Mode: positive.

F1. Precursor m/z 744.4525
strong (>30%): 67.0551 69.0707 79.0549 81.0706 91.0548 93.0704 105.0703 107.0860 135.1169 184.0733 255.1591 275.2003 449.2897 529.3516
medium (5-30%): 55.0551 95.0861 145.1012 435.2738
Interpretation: Low-mass fragments fit 145.1012 C11H13+, 135.1169 C10H15+, 107.0860 C8H11+, 105.0703 C8H9+, 95.0861 C7H11+, 93.0704 C7H9+, 91.0548 C7H7+. Ranked ion formulas (unconfirmed): C38H66NO13+ (score 0.49, explains 68%). Collision energy 27.5.

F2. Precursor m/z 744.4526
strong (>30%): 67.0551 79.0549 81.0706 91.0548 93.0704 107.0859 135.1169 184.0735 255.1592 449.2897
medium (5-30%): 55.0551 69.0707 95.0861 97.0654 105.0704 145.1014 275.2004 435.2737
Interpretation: Ranked ion formulas (unconfirmed): C38H66NO13+ (score 0.51, explains 69%). Assuming C38H66NO13+: fragments: 449.2897 C26H41O6+, 435.2737 C25H39O6+, 275.2004 C18H27O2+, 255.1592 C14H23O4+, 145.1014 C11H13+, 135.1169 C10H15+, 107.0859 C8H11+, 105.0704 C8H9+, 97.0654 C6H9O+, 95.0861 C7H11+, 93.0704 C7H9+, 91.0548 C7H7+, 81.0706 C6H9+, 79.0549 C6H7+, 69.0707 C5H9+, 67.0551 C5H7+, 55.0551 C4H7+. Collision energy 27.5.

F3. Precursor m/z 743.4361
strong (>30%): 85.0290 [C4H5O2+] 97.0289 [C5H5O2+] 99.0445 [C5H7O2+] 103.0394 [C4H7O3+] 127.0391 [C6H7O3+] 145.0495 [C6H9O4+]
medium (5-30%): 69.0343 [C4H5O+] 81.0342 [C5H5O+] 81.0706 [C6H9+] 93.0704 [C7H9+] 95.0861 [C7H11+] 105.0703 [C8H9+] 109.0288 [C6H5O2+] 109.1015 [C8H13+] 119.0858 [C9H11+] 133.1014 [C10H13+] 201.1640 [C15H21+] 437.3410 [C30H45O2+]
Interpretation: Best ion formula, uncertain: C42H63O11+. (p = 0.63). Collision energy 27.5.

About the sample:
Source given for the study: Schisandra chinensis
Acquired on: Q Exactive
Dataset: Reference metabolome of Schisandra chinensis, several tissues, redundant spectra removed
